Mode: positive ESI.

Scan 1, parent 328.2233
70.0650/54 (C4H8N+)
72.0805/16 (C4H10N+)
86.0963/25 (C5H12N+)
116.0705/28 (C5H10NO2+)
185.1644/25 (C10H21N2O+)
197.1280/21 (C10H17N2O2+)
213.1599/25 (C11H21N2O2+)
229.1544/100 (C11H21N2O3+ (C5H9NO lost))
230.1581/13
328.2224/59 (C16H30N3O4+ precursor)
Result: Tentatively Diprotin B, CC(C)CC(NC(=O)C1CCCN1C(=O)C(N)C(C)C)C(=O)O or a related isomer (C16H29N3O4, [M+H]+). Likely class: Carboxylic acids and derivatives. Observed at 1.6 min.
Chance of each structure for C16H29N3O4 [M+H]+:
  30% Diprotin B, CC(C)CC(NC(=O)C1CCCN1C(=O)C(N)C(C)C)C(=O)O
  11% CCC(C)C(NC(=O)C1CCCN1C(=O)C(N)C(C)C)C(=O)O
  59% something else

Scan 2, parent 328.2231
70.0649/55 (C4H8N+)
72.0805/12 (C4H10N+)
86.0965/14 (C5H12N+)
116.0705/9 (C5H10NO2+)
185.1647/12 (C10H21N2O+)
197.1281/17 (C10H17N2O2+)
213.1599/12 (C11H21N2O2+)
229.1544/100 (C11H21N2O3+ (C5H9NO lost))
230.1585/12
328.2228/56 (C16H30N3O4+ precursor)
Result: Tentatively Diprotin B, CC(C)CC(NC(=O)C1CCCN1C(=O)C(N)C(C)C)C(=O)O or a related isomer (C16H29N3O4, [M+H]+). Likely class: Carboxylic acids and derivatives. Observed at 1.8 min.
Chance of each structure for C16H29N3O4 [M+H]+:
  30% Diprotin B, CC(C)CC(NC(=O)C1CCCN1C(=O)C(N)C(C)C)C(=O)O
  11% CCC(C)C(NC(=O)C1CCCN1C(=O)C(N)C(C)C)C(=O)O
  59% something else

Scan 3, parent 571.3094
70.0650/21 (C4H8N+)
72.0809/5 (C4H10N+)
86.0965/7 (C5H12N+)
213.0868/6 (C9H13N2O4+)
215.1395/34 (C10H19N2O3+)
230.1133/100 (C9H16N3O4+)
231.1170/11
243.1347/7
291.1457/8 (C14H19N4O3+)
571.3086/20 (C25H43N6O9+ precursor)
Result: Tentatively CCC(C)C(NC(=O)C(N)CCC(=O)O)C(=O)NC(C(=O)N1CCCC1C(=O)NC(CC(N)=O)C(=O)O)C(C)C or a related isomer (C25H42N6O9, [M+H]+). Likely class: Polypeptides. Observed at 1.7 min.
Chance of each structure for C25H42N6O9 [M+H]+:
  40% CCC(C)C(NC(=O)C(N)CCC(=O)O)C(=O)NC(C(=O)N1CCCC1C(=O)NC(CC(N)=O)C(=O)O)C(C)C
  3% CCC(C)C(NC(=O)CCC(N)C(=O)O)C(=O)NC(C(=O)N1CCCC1C(=O)NC(CC(N)=O)C(=O)O)C(C)C (in silico)
  57% something else

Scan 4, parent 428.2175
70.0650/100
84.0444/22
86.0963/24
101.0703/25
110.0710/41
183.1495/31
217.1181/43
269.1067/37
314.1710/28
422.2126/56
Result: Small ions: 110.0710 C5H8N3+, 101.0703 C4H9N2O+, 86.0963 C5H12N+, 84.0444 C4H6NO+, 70.0650 C4H8N+. Observed at 1.9 min.

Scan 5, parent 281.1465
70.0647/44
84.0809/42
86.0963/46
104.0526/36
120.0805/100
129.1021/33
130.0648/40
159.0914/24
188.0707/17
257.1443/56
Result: Small ions: 129.1021 C6H13N2O+, 86.0963 C5H12N+, 84.0809 C5H10N+, 70.0647 C4H8N+. Observed at 1.9 min.

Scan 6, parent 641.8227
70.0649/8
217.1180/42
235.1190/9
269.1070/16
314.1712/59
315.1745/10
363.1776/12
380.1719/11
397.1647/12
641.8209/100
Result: Small ions: 70.0649 C4H8N+. Observed at 1.6 min.

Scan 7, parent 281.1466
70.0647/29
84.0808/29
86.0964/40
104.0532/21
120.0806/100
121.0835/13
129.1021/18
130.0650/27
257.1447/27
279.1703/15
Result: Small ions: 129.1021 C6H13N2O+, 86.0964 C5H12N+, 84.0808 C5H10N+, 70.0647 C4H8N+. Observed at 1.8 min.

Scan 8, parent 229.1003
70.0651/8 (C4H8N+)
84.0442/2
125.0706/27 (C6H9N2O+)
153.1024/5 (C8H13N2O+ (C2H4OS lost))
158.0957/2
181.0968/100 (C9H13N2O2+ (CH4S lost))
182.1002/11
183.0930/2
229.1005/10 (C10H17N2O2S+ precursor)
Result: Tentatively cyclo(methionylpropyl), CSCCC1NC(=O)C2CCCN2C1=O or a related isomer (C10H16N2O2S, [M+H]+). Observed at 1.7 min.
Chance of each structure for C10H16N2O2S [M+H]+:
  60% cyclo(methionylpropyl), CSCCC1NC(=O)C2CCCN2C1=O
  40% something else

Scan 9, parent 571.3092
70.0649/24 (C4H8N+)
133.0610/5 (C4H9N2O3+)
213.0863/7 (C9H13N2O4+)
215.1392/33 (C10H19N2O3+)
230.1138/100 (C9H16N3O4+)
231.1172/10
243.1341/6
291.1456/6 (C14H19N4O3+)
329.1830/5
571.3088/20 (C25H43N6O9+ precursor)
Result: Tentatively CCC(C)C(NC(=O)C(N)CCC(=O)O)C(=O)NC(C(=O)N1CCCC1C(=O)NC(CC(N)=O)C(=O)O)C(C)C or a related isomer (C25H42N6O9, [M+H]+). Observed at 1.7 min.
Chance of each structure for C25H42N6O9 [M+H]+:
  40% CCC(C)C(NC(=O)C(N)CCC(=O)O)C(=O)NC(C(=O)N1CCCC1C(=O)NC(CC(N)=O)C(=O)O)C(C)C
  3% CCC(C)C(NC(=O)CCC(N)C(=O)O)C(=O)NC(C(=O)N1CCCC1C(=O)NC(CC(N)=O)C(=O)O)C(C)C (in silico)
  57% something else

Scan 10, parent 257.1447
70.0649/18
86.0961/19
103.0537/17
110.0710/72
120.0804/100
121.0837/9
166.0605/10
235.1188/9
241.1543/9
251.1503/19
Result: Small ions: 110.0710 C5H8N3+, 86.0961 C5H12N+, 70.0649 C4H8N+. Observed at 1.9 min.

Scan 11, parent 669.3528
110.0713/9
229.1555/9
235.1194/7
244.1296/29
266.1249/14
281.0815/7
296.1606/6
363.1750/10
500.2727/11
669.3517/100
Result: Small ions: 110.0713 C5H8N3+. Observed at 1.7 min.

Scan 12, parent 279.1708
70.0649/21 (C4H8N+)
84.0807/13 (C5H10N+)
86.0963/36 (C5H12N+)
104.0526/11
120.0807/100
121.0835/10
129.1022/12 (C6H13N2O+)
130.0649/15 (C9H8N+)
257.1448/21
279.1695/14 (C15H23N2O3+ precursor)
Result: Tentatively H-Leu-Phe-OH, CC(C)CC(N)C(=O)NC(Cc1ccccc1)C(=O)O or a related isomer (C15H22N2O3, [M+H]+). Observed at 1.8 min.
Chance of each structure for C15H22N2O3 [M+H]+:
  30% H-Leu-Phe-OH, CC(C)CC(N)C(=O)NC(Cc1ccccc1)C(=O)O
  11% Phenylalanylisoleucine, CCC(C)C(NC(=O)C(N)Cc1ccccc1)C(=O)O
  8% H-Ile-Phe, CCC(C)C(N)C(=O)NC(Cc1ccccc1)C(=O)O
  3% H-Phe-Leu-OH, CC(C)CC(NC(=O)C(N)Cc1ccccc1)C(=O)O
  48% something else

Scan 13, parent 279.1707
70.0651/29 (C4H8N+)
84.0806/25 (C5H10N+)
86.0964/40 (C5H12N+)
104.0530/14
120.0807/100
129.1021/17 (C6H13N2O+)
130.0651/23 (C9H8N+)
159.0917/13 (C10H11N2+)
257.1449/32
279.1707/13 (C15H23N2O3+ precursor)
Result: C15H23N2O3+; most likely C15H22N2O3 as [M+H]+. No structure assigned. Likely class: Carboxylic acids and derivatives. Observed at 1.9 min.

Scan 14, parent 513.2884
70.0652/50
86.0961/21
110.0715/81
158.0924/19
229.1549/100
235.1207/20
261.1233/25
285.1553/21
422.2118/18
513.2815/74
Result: Small ions: 158.0924 C6H12N3O2+, 110.0715 C5H8N3+, 86.0961 C5H12N+, 70.0652 C4H8N+. Ranked ion formulas (unconfirmed): C19H41N6O10+ (score 0.11, explains 96%). Observed at 1.7 min.

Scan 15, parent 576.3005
70.0647/34 (C4H8N+)
120.0806/16
217.1199/46 (C10H13N6+)
235.1193/13 (C11H15N4O2+)
245.1284/14 (C14H17N2O2+)
266.1248/16 (C11H16N5O3+)
314.1712/30
331.1610/20
428.2143/22 (C18H30N5O7+)
576.3001/100 (C23H42N7O10+ precursor)
Result: Ion formula probably C23H42N7O10+. This spectrum alone may not be enough to confirm it. Observed at 1.9 min.

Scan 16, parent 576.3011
70.0650/27 (C4H8N+)
120.0807/14
217.1195/47 (C10H13N6+)
235.1180/12
266.1246/15 (C11H16N5O3+)
314.1703/29 (C14H24N3O5+)
331.1609/17
363.1772/14 (C15H27N2O8+)
428.2133/21 (C18H30N5O7+)
576.2982/100 (C23H42N7O10+ precursor)
Result: Ion formula probably C23H42N7O10+. This spectrum alone may not be enough to confirm it. Observed at 1.9 min.

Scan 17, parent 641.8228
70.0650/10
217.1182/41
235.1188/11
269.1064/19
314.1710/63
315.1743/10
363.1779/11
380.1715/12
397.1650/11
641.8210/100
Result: Small ions: 70.0650 C4H8N+. Observed at 1.7 min.

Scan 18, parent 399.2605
70.0650/39 (C4H8N+)
72.0803/10 (C4H10N+)
86.0962/18 (C5H12N+)
110.0708/8 (C5H8N3+)
143.1179/7 (C7H15N2O+)
183.1487/10
229.1542/100 (C11H21N2O3+)
230.1570/9
300.1909/7 (C14H26N3O4+ (C5H9NO lost))
399.2603/26 (C19H35N4O5+ precursor)
Result: Tentatively CCC(C)C(NC(=O)C1CCCN1C(=O)C(NC(=O)C(C)N)C(C)C)C(=O)O or a related isomer (C19H34N4O5, [M+H]+). Observed at 1.8 min.
Chance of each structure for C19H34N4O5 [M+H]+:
  36% CCC(C)C(NC(=O)C1CCCN1C(=O)C(NC(=O)C(C)N)C(C)C)C(=O)O
  3% CC(C)CC(NC(=O)C1CCCN1C(=O)C(NC(=O)C(C)N)C(C)C)C(=O)O (in silico)
  61% something else

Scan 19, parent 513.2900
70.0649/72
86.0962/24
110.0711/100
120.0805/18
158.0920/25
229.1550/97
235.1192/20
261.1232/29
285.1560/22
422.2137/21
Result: Small ions: 158.0920 C6H12N3O2+, 110.0711 C5H8N3+, 86.0962 C5H12N+, 70.0649 C4H8N+. Observed at 1.6 min.

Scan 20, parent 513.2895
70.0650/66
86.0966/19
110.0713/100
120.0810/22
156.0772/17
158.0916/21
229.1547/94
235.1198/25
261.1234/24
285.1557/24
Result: Small ions: 158.0916 C6H12N3O2+, 110.0713 C5H8N3+, 86.0966 C5H12N+, 70.0650 C4H8N+. Observed at 1.7 min.

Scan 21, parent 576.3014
70.0649/25 (C4H8N+)
120.0808/13
217.1204/46
235.1189/16 (C11H15N4O2+)
266.1251/15 (C11H16N5O3+)
314.1712/33
331.1616/13 (C13H23N4O6+)
363.1786/13
428.2142/17 (C18H30N5O7+)
576.3001/100 (C23H42N7O10+ precursor)
Result: Ion formula probably C23H42N7O10+. This spectrum alone may not be enough to confirm it. Observed at 1.6 min.

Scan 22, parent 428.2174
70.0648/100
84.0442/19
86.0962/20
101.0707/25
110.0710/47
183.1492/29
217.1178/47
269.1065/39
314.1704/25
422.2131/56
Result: Small ions: 110.0710 C5H8N3+, 101.0707 C4H9N2O+, 86.0962 C5H12N+, 84.0442 C4H6NO+, 70.0648 C4H8N+. Observed at 1.6 min.

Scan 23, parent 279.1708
70.0649/13 (C4H8N+)
84.0807/12 (C5H10N+)
86.0963/24 (C5H12N+)
103.0540/8 (C8H7+)
104.0524/11
120.0806/100
121.0841/10
130.0647/10 (C9H8N+)
257.1443/12
279.1699/16 (C15H23N2O3+ precursor)
Result: Tentatively H-Leu-Phe-OH, CC(C)CC(N)C(=O)NC(Cc1ccccc1)C(=O)O or a related isomer (C15H22N2O3, [M+H]+). Likely class: Carboxylic acids and derivatives. Observed at 1.8 min.
Chance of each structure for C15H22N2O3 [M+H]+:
  30% H-Leu-Phe-OH, CC(C)CC(N)C(=O)NC(Cc1ccccc1)C(=O)O
  11% Phenylalanylisoleucine, CCC(C)C(NC(=O)C(N)Cc1ccccc1)C(=O)O
  8% H-Ile-Phe, CCC(C)C(N)C(=O)NC(Cc1ccccc1)C(=O)O
  3% H-Phe-Leu-OH, CC(C)CC(NC(=O)C(N)Cc1ccccc1)C(=O)O
  48% something else

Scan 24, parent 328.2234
70.0648/58 (C4H8N+)
72.0804/15 (C4H10N+)
86.0963/19 (C5H12N+)
169.1333/11 (C9H17N2O+)
185.1649/14 (C10H21N2O+)
197.1284/18 (C10H17N2O2+)
213.1594/15 (C11H21N2O2+)
229.1544/100 (C11H21N2O3+ (C5H9NO lost))
230.1578/12
328.2229/57 (C16H30N3O4+ precursor)
Result: Tentatively Diprotin B, CC(C)CC(NC(=O)C1CCCN1C(=O)C(N)C(C)C)C(=O)O or a related isomer (C16H29N3O4, [M+H]+). Likely class: Carboxylic acids and derivatives. Observed at 1.8 min.
Chance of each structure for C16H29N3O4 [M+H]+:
  30% Diprotin B, CC(C)CC(NC(=O)C1CCCN1C(=O)C(N)C(C)C)C(=O)O
  11% CCC(C)C(NC(=O)C1CCCN1C(=O)C(N)C(C)C)C(=O)O
  59% something else

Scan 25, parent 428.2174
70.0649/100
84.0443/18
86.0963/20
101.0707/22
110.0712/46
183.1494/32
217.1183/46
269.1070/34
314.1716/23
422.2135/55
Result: Small ions: 110.0712 C5H8N3+, 101.0707 C4H9N2O+, 86.0963 C5H12N+, 84.0443 C4H6NO+, 70.0649 C4H8N+. Observed at 1.6 min.

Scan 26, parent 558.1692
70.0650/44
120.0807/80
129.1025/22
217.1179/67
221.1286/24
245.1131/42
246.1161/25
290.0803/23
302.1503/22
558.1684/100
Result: Small ions: 129.1025 C6H13N2O+, 70.0650 C4H8N+. Ranked ion formulas (unconfirmed): C30H28N3O6S+ (score 0.21, explains 100%). Observed at 1.7 min.

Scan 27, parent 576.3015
70.0649/26 (C4H8N+)
120.0805/13
217.1197/49 (C10H13N6+)
235.1185/17
266.1245/18 (C11H16N5O3+)
314.1714/34
331.1613/12 (C13H23N4O6+)
363.1768/14 (C15H27N2O8+)
428.2145/17 (C18H30N5O7+)
576.2993/100 (C23H42N7O10+ precursor)
Result: Ion formula probably C23H42N7O10+. This spectrum alone may not be enough to confirm it. Observed at 1.6 min.

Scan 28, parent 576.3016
70.0649/26 (C4H8N+)
120.0808/12
217.1189/39
235.1187/14 (C11H15N4O2+)
266.1245/16 (C11H16N5O3+)
314.1709/33
331.1617/12 (C13H23N4O6+)
363.1777/13 (C18H25N3O5+•)
428.2141/18 (C18H30N5O7+)
576.2993/100 (C23H42N7O10+ precursor)
Result: Ion formula probably C23H42N7O10+. This spectrum alone may not be enough to confirm it. Observed at 1.7 min.

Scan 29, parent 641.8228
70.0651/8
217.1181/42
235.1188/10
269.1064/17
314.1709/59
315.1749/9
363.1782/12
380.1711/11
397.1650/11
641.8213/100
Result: Small ions: 70.0651 C4H8N+. Observed at 1.8 min.

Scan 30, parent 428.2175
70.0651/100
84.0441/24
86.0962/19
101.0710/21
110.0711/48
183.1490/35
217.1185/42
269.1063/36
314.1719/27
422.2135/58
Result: Small ions: 110.0711 C5H8N3+, 101.0710 C4H9N2O+, 86.0962 C5H12N+, 84.0441 C4H6NO+, 70.0651 C4H8N+. Observed at 1.7 min.

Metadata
Acquired on: impact
Sample metadata: run type: blank
Project: Burkholderia trimethoprim LB
Accession: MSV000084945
